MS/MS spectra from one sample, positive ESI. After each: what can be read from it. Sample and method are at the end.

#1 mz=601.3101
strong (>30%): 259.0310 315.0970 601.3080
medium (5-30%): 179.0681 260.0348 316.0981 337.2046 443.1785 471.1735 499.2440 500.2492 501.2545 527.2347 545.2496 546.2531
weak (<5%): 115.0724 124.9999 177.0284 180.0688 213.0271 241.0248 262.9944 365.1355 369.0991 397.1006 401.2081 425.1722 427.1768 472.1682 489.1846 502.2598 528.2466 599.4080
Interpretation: C28H51NaO10P+; most likely C28H51O10P as [M+Na]+. No structure assigned. It comes off at 8.5 min.
Peak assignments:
- 177.0284 C4H11NaO4P+
- 179.0681 C8H12NaO3+
- 213.0271 C7H11NaO4P+
- 365.1355 C15H26O8P+
- 401.2081 C20H34O6P+
- 443.1785 C19H33NaO8P+
- 471.1735 C20H33NaO9P+
- 489.1846 C20H35NaO10P+
- 527.2347 C24H41NaO9P+
- 545.2496 C24H43NaO10P+
- 601.3080 C28H51NaO10P+ (precursor)

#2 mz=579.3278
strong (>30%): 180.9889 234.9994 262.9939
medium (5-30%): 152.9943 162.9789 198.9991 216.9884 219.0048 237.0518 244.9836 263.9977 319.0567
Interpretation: Tentative composition C28H52O10P+. It comes off at 8.5 min.
Peak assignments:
- 152.9943 C3H6O5P+
- 162.9789 C4H4O5P+
- 180.9889 C4H6O6P+
- 198.9991 C4H8O7P+
- 216.9884 C7H6O6P+
- 219.0048 C7H8O6P+
- 234.9994 C7H8O7P+
- 237.0518 C8H14O6P+
- 244.9836 C8H6O7P+
- 262.9939 C8H8O8P+

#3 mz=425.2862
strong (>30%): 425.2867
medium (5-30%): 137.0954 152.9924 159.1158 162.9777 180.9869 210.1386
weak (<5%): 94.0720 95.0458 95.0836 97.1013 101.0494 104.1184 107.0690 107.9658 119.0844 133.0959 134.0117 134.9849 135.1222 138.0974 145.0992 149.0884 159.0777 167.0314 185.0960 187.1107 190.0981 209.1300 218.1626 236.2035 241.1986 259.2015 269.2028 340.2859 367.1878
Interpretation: Tentative composition C22H42NaO6+. A better scan would help confirm this. It comes off at 8.5 min.

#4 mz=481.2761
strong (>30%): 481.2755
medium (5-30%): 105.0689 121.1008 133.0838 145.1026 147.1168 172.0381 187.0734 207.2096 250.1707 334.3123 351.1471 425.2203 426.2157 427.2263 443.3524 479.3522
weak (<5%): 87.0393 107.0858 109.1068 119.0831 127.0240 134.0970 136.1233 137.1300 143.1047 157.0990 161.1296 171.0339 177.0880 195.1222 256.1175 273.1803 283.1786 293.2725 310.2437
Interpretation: Composition C24H42NaO8+; not identified further. Another ion of the same compound would help confirm this. It comes off at 8.6 min.

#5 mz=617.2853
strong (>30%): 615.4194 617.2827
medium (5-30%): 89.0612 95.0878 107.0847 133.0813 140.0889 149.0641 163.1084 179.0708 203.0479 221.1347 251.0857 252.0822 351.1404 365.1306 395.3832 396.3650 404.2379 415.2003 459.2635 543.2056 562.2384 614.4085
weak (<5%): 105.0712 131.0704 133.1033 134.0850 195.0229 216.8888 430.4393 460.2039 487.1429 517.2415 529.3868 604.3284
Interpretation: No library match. Formula: undetermined. Fragments with one fitting formula: 131.0704 C6H11O3+, 107.0847 C8H11+. It comes off at 8.6 min.

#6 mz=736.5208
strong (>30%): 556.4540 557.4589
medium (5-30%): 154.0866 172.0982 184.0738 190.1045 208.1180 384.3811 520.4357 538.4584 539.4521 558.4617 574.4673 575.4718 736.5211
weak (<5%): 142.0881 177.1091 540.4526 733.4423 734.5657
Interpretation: C38H74NO12+; most likely C38H73NO12 as [M+H]+. No structure assigned. It comes off at 8.6 min.
Peak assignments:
- 154.0866 C8H12NO2+
- 208.1180 C8H18NO5+
- 384.3811 C24H50NO2+
- 538.4584 C36H60NO2+
- 556.4540 C32H62NO6+
- 574.4673 C32H64NO7+
- 736.5211 C38H74NO12+ (precursor)
Possible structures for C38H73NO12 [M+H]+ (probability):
- CCCCCCCCCCCCCCCCCCCCCCC(O)C(=O)NC(COC1OC(CO)C(O)C(O)C1O)C(O)C(O)CCCC(=O)O (in silico) (13%)
- not listed (87%)

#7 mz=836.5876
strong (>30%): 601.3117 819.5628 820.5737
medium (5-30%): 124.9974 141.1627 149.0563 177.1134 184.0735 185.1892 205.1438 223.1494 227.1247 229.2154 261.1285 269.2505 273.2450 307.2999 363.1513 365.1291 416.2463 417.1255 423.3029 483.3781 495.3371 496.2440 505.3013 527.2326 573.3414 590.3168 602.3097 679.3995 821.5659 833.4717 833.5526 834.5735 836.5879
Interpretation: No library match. Formula: undetermined. Neutral losses: NH3 to 819.5628. Fragments with one fitting formula: 141.1627 C10H21+. It comes off at 8.7 min.

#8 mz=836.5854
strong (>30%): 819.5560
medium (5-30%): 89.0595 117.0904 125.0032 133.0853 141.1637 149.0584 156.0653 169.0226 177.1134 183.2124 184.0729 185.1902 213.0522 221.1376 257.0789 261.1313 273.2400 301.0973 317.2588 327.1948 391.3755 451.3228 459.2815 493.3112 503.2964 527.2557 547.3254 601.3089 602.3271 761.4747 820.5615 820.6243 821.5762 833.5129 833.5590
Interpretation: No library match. Formula: undetermined. Fragments with one fitting formula: 156.0653 C7H10NO3+, 141.1637 C10H21+, 89.0595 C4H9O2+. It comes off at 8.7 min.

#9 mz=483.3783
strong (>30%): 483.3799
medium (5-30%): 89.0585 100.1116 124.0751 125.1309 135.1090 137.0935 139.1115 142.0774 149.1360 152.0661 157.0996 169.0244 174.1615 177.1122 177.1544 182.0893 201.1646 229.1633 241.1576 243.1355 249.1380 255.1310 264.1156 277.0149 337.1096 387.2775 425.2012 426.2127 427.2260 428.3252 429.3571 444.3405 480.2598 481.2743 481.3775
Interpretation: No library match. Formula: undetermined. Fragments with one fitting formula: 139.1115 C9H15O+, 100.1116 C6H14N+. It comes off at 8.7 min.

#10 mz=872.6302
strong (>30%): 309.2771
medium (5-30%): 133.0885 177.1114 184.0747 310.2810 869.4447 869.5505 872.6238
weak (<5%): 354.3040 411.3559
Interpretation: C44H90NO15+; most likely C44H86O15 as [M+NH4]+. No structure assigned. A better scan would help confirm this. It comes off at 8.7 min.
Peak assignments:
- 177.1114 C8H17O4+
- 184.0747 C12H10NO+
- 309.2771 C20H37O2+
- 872.6238 C44H90NO15+ (precursor)
Possible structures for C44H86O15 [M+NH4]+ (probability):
- CCCCCCCCC=CCCCCCCCC(=O)OCCOCCOCCOCCOCCOCCOCCOCCOCCOCCOCCOCCOCCO (in silico) (14%)
- not listed (86%)

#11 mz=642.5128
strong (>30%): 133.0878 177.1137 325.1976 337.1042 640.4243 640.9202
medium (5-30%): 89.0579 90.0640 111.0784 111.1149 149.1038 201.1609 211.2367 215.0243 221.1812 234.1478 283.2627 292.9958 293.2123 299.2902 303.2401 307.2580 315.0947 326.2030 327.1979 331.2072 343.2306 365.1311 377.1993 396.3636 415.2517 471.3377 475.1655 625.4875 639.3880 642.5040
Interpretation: Tentative composition C33H72NO10+. It comes off at 8.7 min.

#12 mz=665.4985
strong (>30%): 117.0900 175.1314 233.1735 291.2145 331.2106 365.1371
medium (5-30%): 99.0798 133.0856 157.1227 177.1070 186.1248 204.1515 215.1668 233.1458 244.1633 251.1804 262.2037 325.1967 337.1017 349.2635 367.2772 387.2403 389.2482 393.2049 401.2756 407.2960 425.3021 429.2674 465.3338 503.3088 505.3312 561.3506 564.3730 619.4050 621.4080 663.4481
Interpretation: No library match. Formula: undetermined. Fragments with one fitting formula: 157.1227 C9H17O2+, 133.0856 C6H13O3+. It comes off at 8.8 min.

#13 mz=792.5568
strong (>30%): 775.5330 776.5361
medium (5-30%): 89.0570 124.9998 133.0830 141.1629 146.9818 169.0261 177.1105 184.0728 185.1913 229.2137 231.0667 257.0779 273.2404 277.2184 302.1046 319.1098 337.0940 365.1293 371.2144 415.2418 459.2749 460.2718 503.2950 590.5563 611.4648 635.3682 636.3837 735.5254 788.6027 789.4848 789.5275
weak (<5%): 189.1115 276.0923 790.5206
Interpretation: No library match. Formula: undetermined. Neutral losses: NH3 to 775.5330. Fragments with one fitting formula: 141.1629 C10H21+. It comes off at 8.9 min.

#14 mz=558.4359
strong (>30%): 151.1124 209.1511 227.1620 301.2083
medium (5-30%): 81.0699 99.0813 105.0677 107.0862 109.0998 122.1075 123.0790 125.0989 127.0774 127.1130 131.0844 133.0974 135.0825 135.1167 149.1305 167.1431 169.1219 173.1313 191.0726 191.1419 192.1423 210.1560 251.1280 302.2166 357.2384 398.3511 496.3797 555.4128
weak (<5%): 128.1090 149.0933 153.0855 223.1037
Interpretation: Tentative composition C31H60NO7+. A better scan would help confirm this. It comes off at 8.9 min.

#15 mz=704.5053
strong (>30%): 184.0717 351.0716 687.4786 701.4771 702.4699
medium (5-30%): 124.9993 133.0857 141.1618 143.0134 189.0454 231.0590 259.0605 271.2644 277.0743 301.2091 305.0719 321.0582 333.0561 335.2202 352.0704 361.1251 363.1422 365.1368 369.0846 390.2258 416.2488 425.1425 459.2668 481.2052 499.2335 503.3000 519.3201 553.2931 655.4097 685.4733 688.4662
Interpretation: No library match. Formula: undetermined. Neutral losses: NH3 to 687.4786. Fragments with one fitting formula: 133.0857 C6H13O3+. It comes off at 8.9 min.

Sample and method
Organism: Homo sapiens
Instrument: maXis
Study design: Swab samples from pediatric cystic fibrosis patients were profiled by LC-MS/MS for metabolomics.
Clinical group: pediatric cystic fibrosis
Method: maXis LC-MS/MS
Project: Pediatric CF samples
